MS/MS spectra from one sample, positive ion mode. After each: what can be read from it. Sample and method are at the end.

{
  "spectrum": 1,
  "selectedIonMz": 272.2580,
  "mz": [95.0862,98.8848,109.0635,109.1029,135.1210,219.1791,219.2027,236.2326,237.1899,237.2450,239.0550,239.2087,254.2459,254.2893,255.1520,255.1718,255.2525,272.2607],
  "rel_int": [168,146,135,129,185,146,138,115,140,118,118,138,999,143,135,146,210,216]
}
Composition C16H34NO2+; not identified further. Much of the strong signal is not assigned to this ion. Retention time: 5.1 min.

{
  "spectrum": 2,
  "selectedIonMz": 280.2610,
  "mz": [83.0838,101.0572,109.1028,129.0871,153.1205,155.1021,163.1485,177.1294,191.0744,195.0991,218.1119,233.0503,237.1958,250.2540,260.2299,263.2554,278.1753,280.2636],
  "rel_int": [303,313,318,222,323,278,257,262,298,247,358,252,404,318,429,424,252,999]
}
Tentative composition C18H34NO+. This scan alone may not settle the call. Much of the strong signal is not assigned to this ion. Retention time: 5.0 min.

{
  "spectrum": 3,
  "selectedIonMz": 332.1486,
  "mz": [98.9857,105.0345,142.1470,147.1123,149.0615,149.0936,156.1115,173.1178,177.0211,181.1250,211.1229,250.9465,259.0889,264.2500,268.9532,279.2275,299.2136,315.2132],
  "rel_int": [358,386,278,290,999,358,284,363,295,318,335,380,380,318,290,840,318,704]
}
Tentative composition C18H22NO5+. This scan alone may not settle the call. Much of the strong signal is not assigned to this ion. Retention time: 5.1 min.

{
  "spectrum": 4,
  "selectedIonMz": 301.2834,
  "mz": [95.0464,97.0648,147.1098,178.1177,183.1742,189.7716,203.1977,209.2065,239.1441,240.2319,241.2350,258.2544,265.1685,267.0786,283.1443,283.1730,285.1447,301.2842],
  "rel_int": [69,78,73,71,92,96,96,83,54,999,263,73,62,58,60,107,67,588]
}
Likely formula C17H36N2O2 ([M+H]+, ion C17H37N2O2+). This scan alone may not settle the call. Confidence 0.76. Retention time: 4.8 min.
Candidates, with the chance of each: lauramidopropyl dimethylamine oxide, CCCCCCCCCCCC(=O)NCCC[N+](C)(C)[O-] as [M+H]+, p=0.24; N-[3-(1-hydroxyethylamino)propyl]dodecanamide, CCCCCCCCCCCC(=O)NCCCNC(C)O as [M+H]+, p=0.07; N-[3-(2-hydroxyethylamino)propyl]dodecanamide, CCCCCCCCCCCC(=O)NCCCNCCO as [M+H]+, p=0.05; N-[3-(2-aminoethoxy)propyl]dodecanamide, CCCCCCCCCCCC(=O)NCCCOCCN as [M+H]+, p=0.05; 3-(dodecanoylamino)propyl-hydroxy-dimethylazanium, CCCCCCCCCCCC(=O)NCCC[N+](C)(C)O as [M]+, p=0.04; not listed, p=0.55
Assigned peaks: 97.0648 C6H9O+; 183.1742 C12H23O+; 240.2319 C15H30NO+ loss of C2H7NO; 301.2842 C17H37N2O2+ precursor

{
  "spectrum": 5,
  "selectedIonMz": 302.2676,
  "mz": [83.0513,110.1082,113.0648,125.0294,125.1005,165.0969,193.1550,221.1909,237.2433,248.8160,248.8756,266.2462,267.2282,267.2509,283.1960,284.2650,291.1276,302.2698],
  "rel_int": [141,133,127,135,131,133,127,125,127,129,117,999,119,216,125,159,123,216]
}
Composition C17H36NO3+; not identified further. This scan alone may not settle the call. Much of the strong signal is not assigned to this ion. Retention time: 4.7 min.

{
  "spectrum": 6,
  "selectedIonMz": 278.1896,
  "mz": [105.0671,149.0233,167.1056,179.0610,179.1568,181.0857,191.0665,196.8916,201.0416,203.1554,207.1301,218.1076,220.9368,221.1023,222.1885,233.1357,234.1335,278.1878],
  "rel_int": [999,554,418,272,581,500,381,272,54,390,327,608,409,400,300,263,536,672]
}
Tentative composition C20H24N+. This scan alone may not settle the call. Much of the strong signal is not assigned to this ion. Retention time: 5.1 min.

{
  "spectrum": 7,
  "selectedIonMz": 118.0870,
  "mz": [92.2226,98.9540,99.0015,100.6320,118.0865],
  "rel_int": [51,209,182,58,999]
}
Tentative composition C5H12NO2+. This scan alone may not settle the call. Retention time: 4.6 min.

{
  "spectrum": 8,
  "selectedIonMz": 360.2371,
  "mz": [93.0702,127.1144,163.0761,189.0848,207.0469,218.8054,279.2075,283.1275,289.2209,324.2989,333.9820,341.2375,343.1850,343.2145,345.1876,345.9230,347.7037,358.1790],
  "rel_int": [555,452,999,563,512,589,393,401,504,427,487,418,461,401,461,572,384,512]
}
Composition C16H35NNaO6+; not identified further. This ion alone may not settle the call. Much of the strong signal is not assigned to this ion. Retention time: 5.0 min.

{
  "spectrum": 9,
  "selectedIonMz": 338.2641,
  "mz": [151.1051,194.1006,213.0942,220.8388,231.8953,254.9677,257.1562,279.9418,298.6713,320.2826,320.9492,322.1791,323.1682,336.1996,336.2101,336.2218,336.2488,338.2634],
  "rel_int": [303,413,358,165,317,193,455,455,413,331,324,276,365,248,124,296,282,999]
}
Tentative composition C18H37NNaO3+. This ion alone may not settle the call. Much of the strong signal is not assigned to this ion. Retention time: 5.0 min.

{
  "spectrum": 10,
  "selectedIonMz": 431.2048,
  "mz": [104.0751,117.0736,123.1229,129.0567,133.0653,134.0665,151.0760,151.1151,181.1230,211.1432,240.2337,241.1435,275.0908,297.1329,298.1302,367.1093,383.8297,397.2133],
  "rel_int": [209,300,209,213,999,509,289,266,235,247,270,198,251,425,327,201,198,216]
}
Composition C24H31O7+; not identified further. This scan alone may not settle the call. Much of the strong signal is not assigned to this ion. Retention time: 5.1 min.

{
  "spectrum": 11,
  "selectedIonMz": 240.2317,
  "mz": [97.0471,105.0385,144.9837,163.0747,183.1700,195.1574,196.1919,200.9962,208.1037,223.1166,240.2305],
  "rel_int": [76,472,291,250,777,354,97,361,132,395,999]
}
Tentative composition C15H30NO+. Possibly formed in the source. Much of the strong signal is not assigned to this ion. Retention time: 4.8 min.

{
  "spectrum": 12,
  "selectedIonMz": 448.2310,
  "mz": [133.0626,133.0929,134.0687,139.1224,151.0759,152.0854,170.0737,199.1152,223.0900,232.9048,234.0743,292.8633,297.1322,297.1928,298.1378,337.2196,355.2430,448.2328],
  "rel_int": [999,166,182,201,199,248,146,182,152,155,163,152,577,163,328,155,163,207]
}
Tentative composition C24H34NO7+. This ion alone may not settle the call. Much of the strong signal is not assigned to this ion. Retention time: 5.1 min.

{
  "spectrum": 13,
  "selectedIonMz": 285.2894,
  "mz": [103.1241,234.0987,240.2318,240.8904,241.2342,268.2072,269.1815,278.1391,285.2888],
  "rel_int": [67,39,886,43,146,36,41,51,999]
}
Tentative composition C17H37N2O+. Confidence 0.57. Retention time: 4.8 min.
Candidates for C17H36N2O [M+H]+, with the chance of each: N-[3-(Dimethylamino)propyl]dodecanamide, CCCCCCCCCCCC(=O)NCCCN(C)C, p=0.09; N-[2-(dimethylamino)ethyl]tridecanamide, CCCCCCCCCCCCC(=O)NCCN(C)C, p=0.09; N-[3-(ethylamino)propyl]dodecanamide, CCCCCCCCCCCC(=O)NCCCNCC, p=0.05; not listed, p=0.77
Assigned peaks: 103.1241 C5H15N2+; 240.2318 C15H30NO+ loss of C2H7N; 285.2888 C17H37N2O+ precursor

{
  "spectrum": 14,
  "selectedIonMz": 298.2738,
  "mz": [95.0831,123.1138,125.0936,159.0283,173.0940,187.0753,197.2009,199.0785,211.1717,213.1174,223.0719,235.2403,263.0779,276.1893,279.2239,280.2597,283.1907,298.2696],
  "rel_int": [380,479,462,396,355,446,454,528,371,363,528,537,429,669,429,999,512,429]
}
Tentative composition C18H36NO2+. Much of the strong signal is not assigned to this ion. Retention time: 5.0 min.

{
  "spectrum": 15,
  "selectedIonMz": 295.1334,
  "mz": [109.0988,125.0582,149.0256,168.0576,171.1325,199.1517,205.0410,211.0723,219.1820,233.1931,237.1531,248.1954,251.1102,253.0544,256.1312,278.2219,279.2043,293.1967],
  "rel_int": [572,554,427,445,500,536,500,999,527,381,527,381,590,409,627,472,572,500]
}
Tentative composition C19H19O3+. This ion alone may not settle the call. Much of the strong signal is not assigned to this ion. Retention time: 4.7 min.

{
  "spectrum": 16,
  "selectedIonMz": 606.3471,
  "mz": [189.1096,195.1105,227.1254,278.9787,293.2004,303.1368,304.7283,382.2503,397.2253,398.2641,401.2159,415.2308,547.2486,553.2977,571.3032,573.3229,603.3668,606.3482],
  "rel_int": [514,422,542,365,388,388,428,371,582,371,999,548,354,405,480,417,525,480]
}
Composition C29H52NO12+; not identified further. This scan alone may not settle the call. Retention time: 5.2 min.

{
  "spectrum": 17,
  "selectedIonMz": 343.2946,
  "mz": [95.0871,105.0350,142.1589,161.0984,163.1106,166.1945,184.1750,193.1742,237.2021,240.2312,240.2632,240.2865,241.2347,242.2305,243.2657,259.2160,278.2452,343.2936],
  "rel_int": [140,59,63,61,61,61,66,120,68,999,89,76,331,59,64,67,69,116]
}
Tentative composition C19H39N2O3+. Likely class: Carboxylic acids and derivatives. Confidence 0.90. Retention time: 4.8 min.
Assigned peaks: 142.1589 C9H20N+; 163.1106 C11H15O+; 240.2312 C15H30NO+; 243.2657 C16H35O+; 259.2160 C17H27N2+ loss of C2H12O3; 278.2452 C18H32NO+ loss of CH7NO2; 343.2936 C19H39N2O3+ precursor

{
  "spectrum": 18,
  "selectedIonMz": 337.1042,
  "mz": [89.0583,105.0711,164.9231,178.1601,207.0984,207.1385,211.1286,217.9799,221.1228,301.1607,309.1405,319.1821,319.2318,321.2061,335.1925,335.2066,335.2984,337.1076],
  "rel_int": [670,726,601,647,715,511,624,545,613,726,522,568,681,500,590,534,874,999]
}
Tentative composition C18H18NaO5+. This ion alone may not settle the call. Much of the strong signal is not assigned to this ion. Retention time: 4.9 min.

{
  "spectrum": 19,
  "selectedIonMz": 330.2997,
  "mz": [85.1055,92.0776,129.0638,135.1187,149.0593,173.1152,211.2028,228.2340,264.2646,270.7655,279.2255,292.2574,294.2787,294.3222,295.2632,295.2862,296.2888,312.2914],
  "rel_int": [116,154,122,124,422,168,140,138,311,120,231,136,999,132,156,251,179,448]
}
Tentative composition C19H40NO3+. Much of the strong signal is not assigned to this ion. Retention time: 5.2 min.

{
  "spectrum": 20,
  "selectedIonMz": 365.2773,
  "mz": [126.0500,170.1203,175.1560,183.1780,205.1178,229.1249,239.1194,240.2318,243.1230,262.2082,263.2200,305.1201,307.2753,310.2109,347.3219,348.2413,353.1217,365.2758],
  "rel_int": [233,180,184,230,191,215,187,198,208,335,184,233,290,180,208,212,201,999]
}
Tentative composition C19H38N2NaO3+. Much of the strong signal is not assigned to this ion. Retention time: 4.8 min.

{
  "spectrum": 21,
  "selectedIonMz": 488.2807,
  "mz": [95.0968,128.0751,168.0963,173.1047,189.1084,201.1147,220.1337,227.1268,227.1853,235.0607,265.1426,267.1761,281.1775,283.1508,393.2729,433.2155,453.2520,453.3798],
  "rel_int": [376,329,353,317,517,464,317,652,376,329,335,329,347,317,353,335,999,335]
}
Tentative composition C26H43KNO5+. This ion alone may not settle the call. Retention time: 4.9 min.

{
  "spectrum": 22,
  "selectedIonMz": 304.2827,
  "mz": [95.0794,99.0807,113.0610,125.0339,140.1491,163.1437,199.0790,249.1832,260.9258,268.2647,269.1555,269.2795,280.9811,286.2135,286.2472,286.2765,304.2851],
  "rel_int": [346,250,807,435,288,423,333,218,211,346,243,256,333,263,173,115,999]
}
Tentative composition C17H38NO3+. This scan alone may not settle the call. Much of the strong signal is not assigned to this ion. Retention time: 5.2 min.

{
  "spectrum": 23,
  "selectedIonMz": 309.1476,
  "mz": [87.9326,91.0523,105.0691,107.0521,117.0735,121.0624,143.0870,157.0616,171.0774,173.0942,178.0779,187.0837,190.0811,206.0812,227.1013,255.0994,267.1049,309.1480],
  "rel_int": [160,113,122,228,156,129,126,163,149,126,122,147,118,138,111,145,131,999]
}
Tentative composition C20H21O3+. This scan alone may not settle the call. Much of the strong signal is not assigned to this ion. Retention time: 4.9 min.

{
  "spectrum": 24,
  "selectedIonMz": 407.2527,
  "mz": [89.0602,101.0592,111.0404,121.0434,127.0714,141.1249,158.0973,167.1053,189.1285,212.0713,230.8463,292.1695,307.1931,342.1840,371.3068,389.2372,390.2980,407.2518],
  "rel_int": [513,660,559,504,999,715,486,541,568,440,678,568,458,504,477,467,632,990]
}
By mass alone: 158.0973 C11H12N+, 89.0602 C4H9O2+. Possible markers: 89.0602 (polyethylene glycol unit). No confident formula. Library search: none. Retention time: 5.0 min.

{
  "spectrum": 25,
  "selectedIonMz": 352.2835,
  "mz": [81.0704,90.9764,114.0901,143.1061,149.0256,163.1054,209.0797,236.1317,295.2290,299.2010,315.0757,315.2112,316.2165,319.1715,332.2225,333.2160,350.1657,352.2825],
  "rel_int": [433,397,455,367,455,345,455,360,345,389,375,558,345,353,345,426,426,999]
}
Tentative composition C21H38NO3+. This scan alone may not settle the call. Much of the strong signal is not assigned to this ion. Retention time: 5.2 min.

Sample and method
Organism: Homo sapiens
Acquired on: maXis
Sample: clinical group: healthy; material: skin swab, Foot; time: week 9; method: C18 positive ESI, maXis Q-TOF; treatment: personal products resumed
Project: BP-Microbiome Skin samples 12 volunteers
